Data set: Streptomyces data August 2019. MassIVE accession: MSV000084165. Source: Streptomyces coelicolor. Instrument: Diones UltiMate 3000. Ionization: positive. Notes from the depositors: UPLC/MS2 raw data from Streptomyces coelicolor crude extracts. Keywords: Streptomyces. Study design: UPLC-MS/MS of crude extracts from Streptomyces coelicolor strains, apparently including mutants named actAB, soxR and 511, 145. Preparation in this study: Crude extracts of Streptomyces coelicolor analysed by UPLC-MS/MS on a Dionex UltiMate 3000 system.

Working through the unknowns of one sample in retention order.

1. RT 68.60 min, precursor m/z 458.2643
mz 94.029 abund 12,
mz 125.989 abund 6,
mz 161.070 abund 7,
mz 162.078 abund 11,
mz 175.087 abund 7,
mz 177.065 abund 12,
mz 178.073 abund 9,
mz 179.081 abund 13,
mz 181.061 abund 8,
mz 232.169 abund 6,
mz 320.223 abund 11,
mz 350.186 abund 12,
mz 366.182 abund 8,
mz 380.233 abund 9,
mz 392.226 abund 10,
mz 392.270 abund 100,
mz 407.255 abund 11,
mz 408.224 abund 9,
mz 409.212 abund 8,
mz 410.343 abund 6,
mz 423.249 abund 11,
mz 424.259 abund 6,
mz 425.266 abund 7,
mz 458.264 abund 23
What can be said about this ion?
Ranked ion formulas (unconfirmed): C25H36N3O5+ (95% of fragment height).

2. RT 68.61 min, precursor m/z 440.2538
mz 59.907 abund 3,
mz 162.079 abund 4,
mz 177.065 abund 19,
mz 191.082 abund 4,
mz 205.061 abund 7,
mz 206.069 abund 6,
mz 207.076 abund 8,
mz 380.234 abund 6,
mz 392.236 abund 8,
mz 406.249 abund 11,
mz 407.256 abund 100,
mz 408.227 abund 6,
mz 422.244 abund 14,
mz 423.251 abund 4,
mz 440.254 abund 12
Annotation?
Ion formula probably C25H34N3O4+. This spectrum alone may not be enough to confirm it.

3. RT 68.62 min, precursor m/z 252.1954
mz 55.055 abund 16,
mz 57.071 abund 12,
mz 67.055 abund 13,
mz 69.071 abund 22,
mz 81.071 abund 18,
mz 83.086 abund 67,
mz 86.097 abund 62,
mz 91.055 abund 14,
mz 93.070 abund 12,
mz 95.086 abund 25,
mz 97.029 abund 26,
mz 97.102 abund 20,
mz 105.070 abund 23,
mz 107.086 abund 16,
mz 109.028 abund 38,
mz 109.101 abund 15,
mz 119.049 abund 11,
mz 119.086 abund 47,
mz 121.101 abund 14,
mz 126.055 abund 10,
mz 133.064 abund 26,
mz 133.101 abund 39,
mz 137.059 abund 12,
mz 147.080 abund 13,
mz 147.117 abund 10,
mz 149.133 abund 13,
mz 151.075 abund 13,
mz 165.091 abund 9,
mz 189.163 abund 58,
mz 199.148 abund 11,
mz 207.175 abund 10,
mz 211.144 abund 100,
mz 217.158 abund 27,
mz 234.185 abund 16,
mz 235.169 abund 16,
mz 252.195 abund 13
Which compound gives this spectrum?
Ion formula C15H26NO2+; adduct and structure open.
Fragment ions: 55.055 C4H7+ (C11H19NO2 lost); 57.071 C4H9+ (C11H17NO2 lost); 67.055 C5H7+ (C10H19NO2 lost); 69.071 C5H9+ (C10H17NO2 lost); 81.071 C6H9+ (C9H17NO2 lost); 83.086 C6H11+ (C9H15NO2 lost); 86.097 C5H12N+ (C10H14O2 lost); 91.055 C7H7+ (C8H19NO2 lost); 93.070 C7H9+ (C8H17NO2 lost); 95.086 C7H11+ (C8H15NO2 lost); 97.029 C5H5O2+ (C10H21N lost); 97.102 C7H13+ (C8H13NO2 lost); 105.070 C8H9+ (C7H17NO2 lost); 107.086 C8H11+ (C7H15NO2 lost); 109.028 C6H5O2+ (C9H21N lost); 109.101 C8H13+ (C7H13NO2 lost); 119.049 C8H7O+ (C7H19NO lost); 119.086 C9H11+ (C6H15NO2 lost); 121.101 C9H13+ (C6H13NO2 lost); 126.055 C6H8NO2+ (C9H18 lost); 133.064 C9H9O+ (C6H17NO lost); 133.101 C10H13+ (C5H13NO2 lost); 137.059 C8H9O2+ (C7H17N lost); 147.117 C11H15+ (C4H11NO2 lost); 149.133 C11H17+ (C4H9NO2 lost); 151.075 C9H11O2+ (C6H15N lost); 165.091 C10H13O2+ (C5H13N lost); 189.163 C14H21+ (CH5NO2 lost); 199.148 C15H19+ (2 H2O + NH3 lost); 207.175 C14H23O+ (CH3NO lost); 217.158 C15H21O+ (H2O + NH3 lost); 234.185 C15H24NO+ (H2O lost); 235.169 C15H23O2+ (NH3 lost); 252.195 precursor

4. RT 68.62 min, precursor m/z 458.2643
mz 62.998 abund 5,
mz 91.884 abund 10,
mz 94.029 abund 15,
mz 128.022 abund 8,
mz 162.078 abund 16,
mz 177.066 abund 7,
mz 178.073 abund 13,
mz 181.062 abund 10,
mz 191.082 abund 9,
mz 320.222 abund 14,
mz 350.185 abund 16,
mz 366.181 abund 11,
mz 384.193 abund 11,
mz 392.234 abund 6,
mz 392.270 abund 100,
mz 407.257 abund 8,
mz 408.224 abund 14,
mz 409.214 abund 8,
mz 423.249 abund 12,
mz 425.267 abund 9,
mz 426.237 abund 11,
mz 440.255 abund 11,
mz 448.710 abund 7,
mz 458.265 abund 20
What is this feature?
Mass differences fit H2O to 440.255, CH4O to 426.237. Ranked ion formulas (unconfirmed): C25H36N3O5+ (96% of fragment height). If right, neutral C25H35N3O5, [M+H]+. If C25H36N3O5+: fragments: 440.255 C25H34N3O4+, 426.237 C24H32N3O4+, 409.214 C24H29N2O4+, 408.224 C24H30N3O3+, 392.234 C24H30N3O2+, 384.193 C21H26N3O4+, 320.222 C19H30NO3+, 191.082 C10H11N2O2+, 181.062 C8H9N2O3+, 177.066 C9H9N2O2+, 94.029 C5H4NO+.

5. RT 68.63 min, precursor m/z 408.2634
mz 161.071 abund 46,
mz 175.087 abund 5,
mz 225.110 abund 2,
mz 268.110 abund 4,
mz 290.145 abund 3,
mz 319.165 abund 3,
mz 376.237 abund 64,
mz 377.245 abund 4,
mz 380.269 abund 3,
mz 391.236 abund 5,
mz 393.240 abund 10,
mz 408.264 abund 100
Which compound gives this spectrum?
Mass differences fit CH4O to 376.237. Ranked ion formulas (unconfirmed): C25H34N3O2+ (90% of fragment height). If C25H34N3O2+: fragment formulas: 391.236 C25H31N2O2+, 380.269 C24H34N3O+, 376.237 C24H30N3O+, 268.110 C15H14N3O2+, 175.087 C10H11N2O+, 161.071 C9H9N2O+.

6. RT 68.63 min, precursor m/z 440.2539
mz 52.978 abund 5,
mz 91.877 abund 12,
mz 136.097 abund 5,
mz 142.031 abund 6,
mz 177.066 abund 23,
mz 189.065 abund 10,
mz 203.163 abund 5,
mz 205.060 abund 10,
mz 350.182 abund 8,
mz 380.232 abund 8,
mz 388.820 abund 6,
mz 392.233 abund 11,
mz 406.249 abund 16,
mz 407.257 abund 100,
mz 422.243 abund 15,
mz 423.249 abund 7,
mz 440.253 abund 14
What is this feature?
Mass differences fit H2O to 422.243. Ranked ion formulas (unconfirmed): C25H34N3O4+ (76% of fragment height). If right, neutral C25H33N3O4, [M+H]+. If C25H34N3O4+: main product ions: 422.243 C25H32N3O3+, 392.233 C24H30N3O2+, 380.232 C23H30N3O2+, 205.060 C10H9N2O3+, 189.065 C10H9N2O2+, 177.066 C9H9N2O2+, 136.097 C5H14NO3+.

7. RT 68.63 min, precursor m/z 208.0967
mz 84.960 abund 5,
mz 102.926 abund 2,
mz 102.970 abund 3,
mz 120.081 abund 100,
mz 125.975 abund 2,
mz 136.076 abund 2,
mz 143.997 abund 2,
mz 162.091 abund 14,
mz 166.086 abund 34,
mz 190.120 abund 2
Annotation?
[M+H]+ of C11H13NO3; best candidate, uncertain: N-acetylphenylalanine, CC(=O)NC(Cc1ccccc1)C(=O)O. Class: Carboxylic acids and derivatives.
Possible structures for C11H13NO3 [M+H]+ (probability): N-acetylphenylalanine, CC(=O)NC(Cc1ccccc1)C(=O)O: 0.61; something else: 0.39
Fragment ions: 120.081 C8H10N+ (C3H4O3 lost); 162.091 C10H12NO+ (CH2O2 lost); 166.086 C9H12NO2+ (C2H2O lost)

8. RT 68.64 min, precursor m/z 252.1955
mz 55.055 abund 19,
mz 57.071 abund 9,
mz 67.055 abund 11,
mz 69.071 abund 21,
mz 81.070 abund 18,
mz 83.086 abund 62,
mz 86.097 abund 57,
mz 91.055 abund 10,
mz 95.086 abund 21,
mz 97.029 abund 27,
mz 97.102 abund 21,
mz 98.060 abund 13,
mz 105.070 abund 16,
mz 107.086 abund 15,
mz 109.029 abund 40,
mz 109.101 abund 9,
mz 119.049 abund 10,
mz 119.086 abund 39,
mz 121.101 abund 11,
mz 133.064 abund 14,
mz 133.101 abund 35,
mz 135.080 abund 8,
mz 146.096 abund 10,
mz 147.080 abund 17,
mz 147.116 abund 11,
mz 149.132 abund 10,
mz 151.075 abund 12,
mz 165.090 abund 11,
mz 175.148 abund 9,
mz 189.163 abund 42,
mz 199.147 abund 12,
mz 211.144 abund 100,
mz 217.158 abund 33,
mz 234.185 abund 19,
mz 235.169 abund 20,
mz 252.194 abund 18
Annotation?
Ion formula C15H26NO2+; adduct and structure open.
Fragment ions: 55.055 C4H7+ (C11H19NO2 lost); 57.071 C4H9+ (C11H17NO2 lost); 67.055 C5H7+ (C10H19NO2 lost); 69.071 C5H9+ (C10H17NO2 lost); 81.070 C6H9+ (C9H17NO2 lost); 83.086 C6H11+ (C9H15NO2 lost); 86.097 C5H12N+ (C10H14O2 lost); 91.055 C7H7+ (C8H19NO2 lost); 95.086 C7H11+ (C8H15NO2 lost); 97.029 C5H5O2+ (C10H21N lost); 97.102 C7H13+ (C8H13NO2 lost); 98.060 C5H8NO+ (C10H18O lost); 105.070 C8H9+ (C7H17NO2 lost); 107.086 C8H11+ (C7H15NO2 lost); 109.029 C6H5O2+ (C9H21N lost); 109.101 C8H13+ (C7H13NO2 lost); 119.049 C8H7O+ (C7H19NO lost); 119.086 C9H11+ (C6H15NO2 lost); 121.101 C9H13+ (C6H13NO2 lost); 133.064 C9H9O+ (C6H17NO lost); 133.101 C10H13+ (C5H13NO2 lost); 135.080 C9H11O+ (C6H15NO lost); 147.116 C11H15+ (C4H11NO2 lost); 149.132 C11H17+ (C4H9NO2 lost); 151.075 C9H11O2+ (C6H15N lost); 165.090 C10H13O2+ (C5H13N lost); 175.148 C13H19+ (C2H7NO2 lost); 189.163 C14H21+ (CH5NO2 lost); 199.147 C15H19+ (2 H2O + NH3 lost); 217.158 C15H21O+ (H2O + NH3 lost); 234.185 C15H24NO+ (H2O lost); 235.169 C15H23O2+ (NH3 lost); 252.194 precursor

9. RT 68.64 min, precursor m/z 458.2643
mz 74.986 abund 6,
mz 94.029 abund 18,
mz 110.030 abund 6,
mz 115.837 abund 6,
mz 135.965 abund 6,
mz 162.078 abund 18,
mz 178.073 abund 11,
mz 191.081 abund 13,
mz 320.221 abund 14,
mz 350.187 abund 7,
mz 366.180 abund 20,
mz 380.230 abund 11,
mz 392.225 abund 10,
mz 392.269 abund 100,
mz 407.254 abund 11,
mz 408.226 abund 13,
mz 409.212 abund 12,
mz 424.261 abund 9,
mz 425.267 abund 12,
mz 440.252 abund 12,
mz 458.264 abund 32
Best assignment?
Mass differences fit H2O to 440.252. Ranked ion formulas (unconfirmed): C25H36N3O5+ (86% of fragment height). If right, neutral C25H35N3O5, [M+H]+. If C25H36N3O5+: main product ions: 440.252 C25H34N3O4+, 409.212 C24H29N2O4+, 408.226 C24H30N3O3+, 320.221 C19H30NO3+, 191.081 C10H11N2O2+, 94.029 C5H4NO+.

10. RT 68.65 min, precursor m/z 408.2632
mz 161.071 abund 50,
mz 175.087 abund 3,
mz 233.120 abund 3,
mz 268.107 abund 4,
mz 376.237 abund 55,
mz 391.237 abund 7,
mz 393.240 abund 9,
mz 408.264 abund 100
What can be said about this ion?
Mass differences fit NH3 to 391.237, CH4O to 376.237. Ranked ion formulas (unconfirmed): C25H34N3O2+ (100% of fragment height). If C25H34N3O2+: assigned ions: 391.237 C25H31N2O2+, 376.237 C24H30N3O+, 268.107 C15H14N3O2+, 175.087 C10H11N2O+, 161.071 C9H9N2O+.

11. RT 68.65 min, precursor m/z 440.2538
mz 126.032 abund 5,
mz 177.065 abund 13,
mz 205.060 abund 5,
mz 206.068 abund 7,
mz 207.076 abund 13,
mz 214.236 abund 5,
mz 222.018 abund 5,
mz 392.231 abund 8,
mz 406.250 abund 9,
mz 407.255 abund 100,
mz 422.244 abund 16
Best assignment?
Mass differences fit H2O to 422.244. Ranked ion formulas (unconfirmed): C25H34N3O4+ (94% of fragment height); C21H40NNaO5P+ (94% of fragment height). If right, neutral C25H33N3O4, [M+H]+. If C25H34N3O4+: peaks explained: 422.244 C25H32N3O3+, 392.231 C24H30N3O2+, 207.076 C10H11N2O3+, 205.060 C10H9N2O3+, 177.065 C9H9N2O2+.

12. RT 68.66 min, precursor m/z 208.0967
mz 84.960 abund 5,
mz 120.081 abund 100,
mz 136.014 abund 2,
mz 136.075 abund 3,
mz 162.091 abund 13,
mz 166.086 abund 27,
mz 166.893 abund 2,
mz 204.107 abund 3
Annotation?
[M+H]+ of C11H13NO3; best candidate, uncertain: N-acetylphenylalanine, CC(=O)NC(Cc1ccccc1)C(=O)O. Class: Carboxylic acids and derivatives.
Possible structures for C11H13NO3 [M+H]+ (probability): N-acetylphenylalanine, CC(=O)NC(Cc1ccccc1)C(=O)O: 0.61; something else: 0.39
Fragment ions: 120.081 C8H10N+ (C3H4O3 lost); 162.091 C10H12NO+ (CH2O2 lost); 166.086 C9H12NO2+ (C2H2O lost)

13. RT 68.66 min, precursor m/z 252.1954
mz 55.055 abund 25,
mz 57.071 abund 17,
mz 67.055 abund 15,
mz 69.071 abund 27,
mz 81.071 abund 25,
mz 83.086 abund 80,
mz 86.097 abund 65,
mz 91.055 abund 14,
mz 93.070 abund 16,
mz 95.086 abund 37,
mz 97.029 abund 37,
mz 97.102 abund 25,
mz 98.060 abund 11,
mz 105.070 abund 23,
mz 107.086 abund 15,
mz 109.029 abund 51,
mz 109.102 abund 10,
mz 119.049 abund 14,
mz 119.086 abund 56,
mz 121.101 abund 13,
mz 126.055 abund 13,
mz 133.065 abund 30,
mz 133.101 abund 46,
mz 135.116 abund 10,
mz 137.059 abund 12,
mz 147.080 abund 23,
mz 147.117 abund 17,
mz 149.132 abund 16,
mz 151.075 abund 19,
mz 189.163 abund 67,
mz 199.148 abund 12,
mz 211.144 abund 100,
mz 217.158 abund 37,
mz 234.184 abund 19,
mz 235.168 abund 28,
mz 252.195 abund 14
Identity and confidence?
Ion formula C15H26NO2+; adduct and structure open.
Fragment ions: 55.055 C4H7+ (C11H19NO2 lost); 57.071 C4H9+ (C11H17NO2 lost); 67.055 C5H7+ (C10H19NO2 lost); 69.071 C5H9+ (C10H17NO2 lost); 81.071 C6H9+ (C9H17NO2 lost); 83.086 C6H11+ (C9H15NO2 lost); 86.097 C5H12N+ (C10H14O2 lost); 91.055 C7H7+ (C8H19NO2 lost); 93.070 C7H9+ (C8H17NO2 lost); 95.086 C7H11+ (C8H15NO2 lost); 97.029 C5H5O2+ (C10H21N lost); 97.102 C7H13+ (C8H13NO2 lost); 98.060 C5H8NO+ (C10H18O lost); 105.070 C8H9+ (C7H17NO2 lost); 107.086 C8H11+ (C7H15NO2 lost); 109.029 C6H5O2+ (C9H21N lost); 109.102 C8H13+ (C7H13NO2 lost); 119.049 C8H7O+ (C7H19NO lost); 119.086 C9H11+ (C6H15NO2 lost); 121.101 C9H13+ (C6H13NO2 lost); 126.055 C6H8NO2+ (C9H18 lost); 133.065 C9H9O+ (C6H17NO lost); 133.101 C10H13+ (C5H13NO2 lost); 135.116 C10H15+ (C5H11NO2 lost); 137.059 C8H9O2+ (C7H17N lost); 147.117 C11H15+ (C4H11NO2 lost); 149.132 C11H17+ (C4H9NO2 lost); 151.075 C9H11O2+ (C6H15N lost); 189.163 C14H21+ (CH5NO2 lost); 199.148 C15H19+ (2 H2O + NH3 lost); 217.158 C15H21O+ (H2O + NH3 lost); 234.184 C15H24NO+ (H2O lost); 235.168 C15H23O2+ (NH3 lost); 252.195 precursor

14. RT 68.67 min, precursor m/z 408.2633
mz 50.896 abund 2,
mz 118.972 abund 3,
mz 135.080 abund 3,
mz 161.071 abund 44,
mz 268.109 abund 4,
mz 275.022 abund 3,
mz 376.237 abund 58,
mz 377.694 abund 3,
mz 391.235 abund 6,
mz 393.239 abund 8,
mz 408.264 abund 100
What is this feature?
Mass differences fit NH3 to 391.235, CH4O to 376.237. Ranked ion formulas (unconfirmed): C25H34N3O2+ (77% of fragment height). If C25H34N3O2+: fragment formulas: 391.235 C25H31N2O2+, 376.237 C24H30N3O+, 268.109 C15H14N3O2+, 161.071 C9H9N2O+, 135.080 C9H11O+.

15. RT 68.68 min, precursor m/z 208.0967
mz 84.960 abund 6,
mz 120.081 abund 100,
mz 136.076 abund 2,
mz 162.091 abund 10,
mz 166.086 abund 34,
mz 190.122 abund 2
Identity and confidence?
[M+H]+ of C11H13NO3; best candidate, uncertain: N-acetylphenylalanine, CC(=O)NC(Cc1ccccc1)C(=O)O.
Possible structures for C11H13NO3 [M+H]+ (probability): N-acetylphenylalanine, CC(=O)NC(Cc1ccccc1)C(=O)O: 0.61; something else: 0.39
Fragment ions: 120.081 C8H10N+ (C3H4O3 lost); 162.091 C10H12NO+ (CH2O2 lost); 166.086 C9H12NO2+ (C2H2O lost)

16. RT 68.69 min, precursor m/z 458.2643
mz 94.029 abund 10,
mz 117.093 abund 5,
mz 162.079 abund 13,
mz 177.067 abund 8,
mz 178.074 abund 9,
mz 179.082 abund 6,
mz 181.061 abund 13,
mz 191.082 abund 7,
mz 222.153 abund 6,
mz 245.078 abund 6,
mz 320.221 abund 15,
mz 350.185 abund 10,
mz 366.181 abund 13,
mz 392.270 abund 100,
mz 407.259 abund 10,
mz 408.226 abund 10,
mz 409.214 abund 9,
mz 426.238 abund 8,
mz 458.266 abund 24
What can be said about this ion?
Ranked ion formulas (unconfirmed): C25H36N3O5+ (92% of fragment height).
